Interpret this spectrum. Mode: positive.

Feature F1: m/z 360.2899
strong (>30%): 360.292 [C23H38NO2+ precursor]
medium (5-30%): 343.150 325.275 [C23H35N+•] 286.257 163.074 [C10H11O2+] 105.035
weak (<5%): 343.279 343.093 300.191 251.242
Interpretation: Ion formula probably C23H38NO2+. This spectrum alone may not be enough to confirm it. (p = 0.56). RT = 2.3 min

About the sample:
Source: Mus musculus
Genotype: db/db diabetic
Health: diabetic
Method: positive ion mode
Material: Plasma
Title: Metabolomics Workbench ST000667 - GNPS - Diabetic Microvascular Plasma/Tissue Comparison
